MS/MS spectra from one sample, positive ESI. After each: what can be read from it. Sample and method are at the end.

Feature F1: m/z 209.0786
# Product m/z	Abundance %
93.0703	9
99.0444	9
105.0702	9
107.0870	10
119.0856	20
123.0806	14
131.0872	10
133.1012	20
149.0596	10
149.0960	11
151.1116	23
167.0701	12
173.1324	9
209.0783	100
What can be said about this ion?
Low-mass fragments fit 123.0806 C8H11O+, 99.0444 C5H7O2+, 93.0703 C7H9+. Eluted at 2.1 min.

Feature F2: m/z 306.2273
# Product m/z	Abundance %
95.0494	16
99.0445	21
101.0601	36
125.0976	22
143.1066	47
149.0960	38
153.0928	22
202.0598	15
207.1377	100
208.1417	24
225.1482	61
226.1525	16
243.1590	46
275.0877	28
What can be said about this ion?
Ion C15H32NO5+, likely [M+NH4]+ of C15H28O5; structure open. This scan alone may not settle the call. (p = 0.73). Eluted at 2.1 min.

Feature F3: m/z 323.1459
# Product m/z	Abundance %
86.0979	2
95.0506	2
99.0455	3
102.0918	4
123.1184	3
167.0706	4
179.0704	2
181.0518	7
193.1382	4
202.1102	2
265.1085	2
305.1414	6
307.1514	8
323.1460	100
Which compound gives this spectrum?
Low-mass fragments fit 102.0918 C5H12NO+. Eluted at 2.1 min.

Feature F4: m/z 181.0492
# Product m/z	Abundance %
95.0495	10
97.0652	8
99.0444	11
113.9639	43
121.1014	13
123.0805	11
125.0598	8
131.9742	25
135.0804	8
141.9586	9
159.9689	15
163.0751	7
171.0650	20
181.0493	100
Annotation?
Neutral losses: C3H2O3 to 95.0495. Composition C9H9O4+; not identified further. Eluted at 2.1 min.

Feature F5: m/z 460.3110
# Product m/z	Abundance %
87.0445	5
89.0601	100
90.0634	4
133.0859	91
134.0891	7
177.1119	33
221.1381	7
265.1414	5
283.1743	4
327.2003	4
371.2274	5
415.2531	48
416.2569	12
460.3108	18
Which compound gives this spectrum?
Neutral losses: C2H7N to 415.2531. Fragments: 415.2531 C18H39O10+, 177.1119 C8H17O4+, 133.0859 C6H13O3+, 89.0601 C4H9O2+. Tentatively PEG-10EO, CCOCCOCCOCCOCCOCCOCCOCCOCCOCCO (C20H42O10, [M+NH4]+). Class: Organooxygen compounds. (p = 0.55). Eluted at 2.2 min.
Ranked candidates for C20H42O10 [M+NH4]+: 0.55 PEG-10EO, CCOCCOCCOCCOCCOCCOCCOCCOCCOCCO; 0.45 something else

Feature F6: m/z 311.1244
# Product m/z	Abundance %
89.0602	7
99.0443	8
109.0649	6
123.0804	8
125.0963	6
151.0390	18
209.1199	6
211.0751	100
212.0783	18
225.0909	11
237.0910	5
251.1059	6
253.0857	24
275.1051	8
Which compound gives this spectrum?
Low-mass fragments fit 125.0963 C8H13O+, 109.0649 C7H9O+, 99.0443 C5H7O2+, 89.0602 C4H9O2+. Eluted at 2.2 min.

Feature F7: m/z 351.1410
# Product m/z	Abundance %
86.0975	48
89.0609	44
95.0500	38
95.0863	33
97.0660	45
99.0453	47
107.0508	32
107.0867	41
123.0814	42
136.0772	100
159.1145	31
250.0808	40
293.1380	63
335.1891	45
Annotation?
Low-mass fragments fit 95.0863 C7H11+, 95.0500 C6H7O+. Eluted at 2.2 min.

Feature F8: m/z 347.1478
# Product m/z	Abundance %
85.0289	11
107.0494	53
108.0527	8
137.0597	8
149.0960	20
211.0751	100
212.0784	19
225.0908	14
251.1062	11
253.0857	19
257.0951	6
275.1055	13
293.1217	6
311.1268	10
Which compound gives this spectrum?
Neutral losses: 2 H2O to 311.1268. Assigned ions: 211.0751 C14H11O2+, 107.0494 C7H7O+. [M+H]+ of C19H22O6; a weak lead is Oc1ccc2cc1-c1cc(ccc1O)CC(O)C(O)CC(O)C(O)C2 or something close to it. (p = 0.51). Eluted at 2.2 min.
Ranked candidates for C19H22O6 [M+H]+: 0.35 Oc1ccc2cc1-c1cc(ccc1O)CC(O)C(O)CC(O)C(O)C2; 0.10 Oc1ccc2cc1-c1cc(ccc1O)CC(O)C(O)C(O)CC(O)C2; 0.55 something else

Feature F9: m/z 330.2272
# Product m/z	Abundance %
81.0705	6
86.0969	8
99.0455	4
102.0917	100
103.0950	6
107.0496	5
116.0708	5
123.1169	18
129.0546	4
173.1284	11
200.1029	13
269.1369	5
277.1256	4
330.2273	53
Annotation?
Ion C17H32NO5+, likely [M+H]+ of C17H31NO5; structure open. Class: Fatty Acyls. This scan alone may not settle the call. (p = 0.84). Eluted at 2.2 min.
Ranked candidates for C17H31NO5 [M+H]+: 0.16 CCOC(=O)CCC(=O)OC1CC(C)(C)N(CCO)C(C)(C)C1 (in silico); 0.03 CCOC(=O)CCC(=O)OC(C)N1C(C)(C)CC(O)CC1(C)C; 0.81 something else

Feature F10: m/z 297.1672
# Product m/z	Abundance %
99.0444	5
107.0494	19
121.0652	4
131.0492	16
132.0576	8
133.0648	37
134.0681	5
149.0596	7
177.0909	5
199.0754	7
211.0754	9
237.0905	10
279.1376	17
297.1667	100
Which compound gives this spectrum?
Low-mass fragments fit 99.0444 C5H7O2+. Eluted at 2.2 min.

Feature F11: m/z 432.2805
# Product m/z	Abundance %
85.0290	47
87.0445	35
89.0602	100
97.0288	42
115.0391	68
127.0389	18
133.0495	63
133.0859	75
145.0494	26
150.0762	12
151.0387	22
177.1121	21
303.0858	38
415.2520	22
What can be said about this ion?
Tentatively Nonaethylene glycol, OCCOCCOCCOCCOCCOCCOCCOCCOCCO (C18H38O10, [M+NH4]+). Class: Organooxygen compounds. (p = 0.68). Eluted at 2.2 min.
Ranked candidates for C18H38O10 [M+NH4]+: 0.68 Nonaethylene glycol, OCCOCCOCCOCCOCCOCCOCCOCCOCCO; 0.32 something else

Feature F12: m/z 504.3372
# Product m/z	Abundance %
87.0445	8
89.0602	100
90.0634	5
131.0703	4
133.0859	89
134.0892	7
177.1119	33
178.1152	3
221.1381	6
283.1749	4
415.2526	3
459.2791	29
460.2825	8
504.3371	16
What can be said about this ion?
Neutral losses: C2H7N to 459.2791. Assigned ions: 133.0859 C6H13O3+, 89.0602 C4H9O2+. Tentatively CCOCCOCCOCCOCCOCCOCCOCCOCCOCCOCCO (C22H46O11, [M+NH4]+). Class: Organooxygen compounds. (p = 0.64). Eluted at 2.3 min.
Ranked candidates for C22H46O11 [M+NH4]+: 0.64 CCOCCOCCOCCOCCOCCOCCOCCOCCOCCOCCO; 0.03 OCCOCCOCCOCCOCCCCOCCOCCOCCOCCOCCO; 0.33 something else

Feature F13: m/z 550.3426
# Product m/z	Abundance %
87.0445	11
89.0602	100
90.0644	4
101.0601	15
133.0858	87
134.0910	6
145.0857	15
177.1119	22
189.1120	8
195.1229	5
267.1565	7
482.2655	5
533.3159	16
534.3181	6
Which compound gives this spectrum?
Neutral losses: NH3 to 533.3159. Fragments: 533.3159 C23H49O13+, 177.1119 C8H17O4+, 133.0858 C6H13O3+, 89.0602 C4H9O2+. [M+NH4]+ of C23H48O13; a weak lead is OCCOCCOCCOCC(COCCOCCO)(COCCOCCO)COCCOCCO or something close to it. (p = 0.51). Eluted at 2.3 min.

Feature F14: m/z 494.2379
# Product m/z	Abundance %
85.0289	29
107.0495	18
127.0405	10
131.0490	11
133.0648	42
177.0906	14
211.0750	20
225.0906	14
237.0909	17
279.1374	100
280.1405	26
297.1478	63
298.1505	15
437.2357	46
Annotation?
Main product ions: 297.1478 C19H21O3+, 133.0648 C9H9O+, 85.0289 C4H5O2+. Ion C25H36NO9+, likely [M+NH4]+ of C25H32O9; structure open. (p = 0.95). Eluted at 2.3 min.

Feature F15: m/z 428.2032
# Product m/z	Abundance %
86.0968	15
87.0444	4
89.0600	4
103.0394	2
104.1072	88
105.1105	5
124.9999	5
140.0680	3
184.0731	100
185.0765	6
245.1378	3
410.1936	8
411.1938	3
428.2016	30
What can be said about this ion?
Main product ions: 184.0731 C5H15NO4P+, 104.1072 C5H14NO+. Likely the lipid LPC 9:1;O2 (C17H34NO9P, [M+H]+). (p = 0.77). Eluted at 2.3 min.

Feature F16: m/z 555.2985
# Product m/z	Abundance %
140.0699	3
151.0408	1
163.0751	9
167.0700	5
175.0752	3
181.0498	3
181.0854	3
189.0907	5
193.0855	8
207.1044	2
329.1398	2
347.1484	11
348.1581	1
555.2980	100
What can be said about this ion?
Composition C23H48NaO13+; not identified further. Another ion of the same compound would help confirm this. (p = 0.96). Eluted at 2.3 min.

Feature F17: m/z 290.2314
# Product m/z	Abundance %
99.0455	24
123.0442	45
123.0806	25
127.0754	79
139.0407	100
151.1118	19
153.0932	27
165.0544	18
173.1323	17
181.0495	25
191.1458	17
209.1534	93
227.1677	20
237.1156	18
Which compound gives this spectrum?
Tentative composition C15H32NO4+. This scan alone may not settle the call. Eluted at 2.3 min.

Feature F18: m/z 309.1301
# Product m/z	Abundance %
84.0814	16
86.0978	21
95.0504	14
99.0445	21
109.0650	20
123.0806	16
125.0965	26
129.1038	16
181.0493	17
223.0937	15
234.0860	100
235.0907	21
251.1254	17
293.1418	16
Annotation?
Low-mass fragments fit 125.0965 C8H13O+, 123.0806 C8H11O+, 109.0650 C7H9O+, 99.0445 C5H7O2+, 84.0814 C5H10N+. Possible markers: 84.0814 (lysine or pipecolate immonium). Eluted at 2.3 min.

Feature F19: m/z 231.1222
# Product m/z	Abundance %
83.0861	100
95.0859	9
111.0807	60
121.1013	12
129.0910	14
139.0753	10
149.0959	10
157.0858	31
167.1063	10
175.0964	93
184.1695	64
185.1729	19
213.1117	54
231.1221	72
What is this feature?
Neutral losses: H2O to 213.1117, CH2O2 + H2O to 167.1063. Ion C11H19O5+, likely [M+H]+ of C11H18O5; structure open. (p = 0.81). Eluted at 2.3 min.
Ranked candidates for C11H18O5 [M+H]+: 0.23 8-(oxiran-2-ylmethoxy)-8-oxooctanoic acid, O=C(O)CCCCCCC(=O)OCC1CO1; 0.77 something else

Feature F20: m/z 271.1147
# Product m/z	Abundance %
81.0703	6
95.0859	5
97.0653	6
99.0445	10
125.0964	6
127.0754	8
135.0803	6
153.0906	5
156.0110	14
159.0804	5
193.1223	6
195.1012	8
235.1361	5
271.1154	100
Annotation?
Tentative composition C11H20NaO6+. Another ion of the same compound would help confirm this. Eluted at 2.3 min.

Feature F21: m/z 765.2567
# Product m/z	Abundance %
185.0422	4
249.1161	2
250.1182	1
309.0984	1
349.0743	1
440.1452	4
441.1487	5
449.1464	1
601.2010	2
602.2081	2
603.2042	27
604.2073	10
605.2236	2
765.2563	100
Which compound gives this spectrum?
Neutral losses: C6H10O5 to 603.2042. Assigned ions: 603.2042 C28H36NaO13+, 185.0422 C6H10NaO5+. Likely Eleutheroside E, COc1cc(C2OCC3C(c4cc(OC)c(OC5OC(CO)C(O)C(O)C5O)c(OC)c4)OCC23)cc(OC)c1OC1OC(CO)C(O)C(O)C1O or a close isomer (C34H46O18, [M+Na]+). (p = 0.83). Eluted at 2.3 min.
Ranked candidates for C34H46O18 [M+Na]+: 0.83 Eleutheroside E, COc1cc(C2OCC3C(c4cc(OC)c(OC5OC(CO)C(O)C(O)C5O)c(OC)c4)OCC23)cc(OC)c1OC1OC(CO)C(O)C(O)C1O; 0.17 something else

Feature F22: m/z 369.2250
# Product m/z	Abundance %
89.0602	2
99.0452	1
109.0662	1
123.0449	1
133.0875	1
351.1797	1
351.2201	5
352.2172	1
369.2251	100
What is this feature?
Composition C18H34NaO6+; not identified further. This scan alone may not settle the call. Eluted at 2.3 min.

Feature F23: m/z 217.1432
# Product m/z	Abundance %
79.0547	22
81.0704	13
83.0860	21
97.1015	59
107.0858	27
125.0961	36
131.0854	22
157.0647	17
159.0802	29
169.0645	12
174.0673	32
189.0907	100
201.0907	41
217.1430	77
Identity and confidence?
Fragments: 125.0961 C8H13O+, 97.1015 C7H13+. Ion C11H21O4+, likely [M+H]+ of C11H20O4; structure open. Eluted at 2.3 min.

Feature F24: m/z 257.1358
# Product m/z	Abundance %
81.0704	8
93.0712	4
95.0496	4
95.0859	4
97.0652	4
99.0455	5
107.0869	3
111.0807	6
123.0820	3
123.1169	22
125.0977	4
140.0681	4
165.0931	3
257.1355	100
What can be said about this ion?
Low-mass fragments fit 95.0859 C7H11+, 81.0704 C6H9+. Eluted at 2.3 min.

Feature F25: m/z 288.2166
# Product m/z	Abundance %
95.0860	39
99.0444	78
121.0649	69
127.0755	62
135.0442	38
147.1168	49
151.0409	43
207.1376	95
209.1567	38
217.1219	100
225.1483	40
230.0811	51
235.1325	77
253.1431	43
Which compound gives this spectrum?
Composition C15H30NO4+; not identified further. This scan alone may not settle the call. Eluted at 2.3 min.

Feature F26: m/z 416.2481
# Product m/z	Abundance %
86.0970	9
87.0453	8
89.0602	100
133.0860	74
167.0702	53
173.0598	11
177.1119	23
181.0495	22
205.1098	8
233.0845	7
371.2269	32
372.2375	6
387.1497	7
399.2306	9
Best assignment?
Neutral losses: CH3NO to 371.2269. Ion C17H38NO10+, likely [M+NH4]+ of C17H34O10; structure open. (p = 0.77). Eluted at 2.4 min.
Ranked candidates for C17H34O10 [M+NH4]+: 0.17 O=C(O)CCOCCOCCOCCOCCOCCOCCOCCO; 0.08 O=COCCOCCOCCOCCOCCOCCOCCOCCO (in silico); 0.75 something else

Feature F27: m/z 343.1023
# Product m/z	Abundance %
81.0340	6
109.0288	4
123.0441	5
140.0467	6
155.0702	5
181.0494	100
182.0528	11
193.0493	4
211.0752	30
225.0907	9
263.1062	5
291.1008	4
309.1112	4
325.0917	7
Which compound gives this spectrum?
Neutral losses: C6H10O5 to 181.0494. Peaks explained: 325.0917 C15H17O8+, 211.0752 C14H11O2+, 181.0494 C9H9O4+, 81.0340 C5H5O+. [M+H-H2O]+ of C15H20O10; a weak lead is COc1cc(C(=O)OCC2OC(O)C(O)C(O)C2O)cc(OC)c1O or something close to it. (p = 0.52). Eluted at 2.4 min.
Ranked candidates for C15H20O10 [M+H-H2O]+: 0.38 COc1cc(C(=O)OCC2OC(O)C(O)C(O)C2O)cc(OC)c1O; 0.06 Benzoic acid + 1O, 2MeO, O-Hex, COc1cc(C(=O)OC2OC(CO)C(O)C(O)C2O)cc(OC)c1O; 0.56 something else

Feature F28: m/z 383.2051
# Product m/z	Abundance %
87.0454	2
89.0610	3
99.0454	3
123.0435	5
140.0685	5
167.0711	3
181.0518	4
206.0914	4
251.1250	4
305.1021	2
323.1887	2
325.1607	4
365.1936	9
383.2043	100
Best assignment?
Tentative composition C18H32NaO7+. This scan alone may not settle the call. Eluted at 2.4 min.

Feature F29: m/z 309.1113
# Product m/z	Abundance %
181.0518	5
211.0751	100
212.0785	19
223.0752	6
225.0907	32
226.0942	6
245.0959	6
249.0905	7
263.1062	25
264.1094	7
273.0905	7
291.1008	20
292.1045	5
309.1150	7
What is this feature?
Neutral losses: H2O to 291.1008, CH2O2 to 263.1062. Ion C19H17O4+, likely [M+H]+ of C19H16O4; structure open. (p = 0.85). Eluted at 2.4 min.
Ranked candidates for C19H16O4 [M+H]+: 0.13 O=C1C=Cc2ccc(O)c(c2)-c2cc(ccc2O)CCC(=O)C1 (in silico); 0.04 O=C1C=CC(=O)Cc2ccc(O)c(c2)-c2cc(ccc2O)CC1 (in silico); 0.83 something else

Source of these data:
Listed for the study as a whole: Homo sapiens, environmental samples
Mass spectrometer: Orbitrap (Q-Exactive)
Preparation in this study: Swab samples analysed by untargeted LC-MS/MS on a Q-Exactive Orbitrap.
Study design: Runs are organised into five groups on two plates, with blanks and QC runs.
Material: swab
Repository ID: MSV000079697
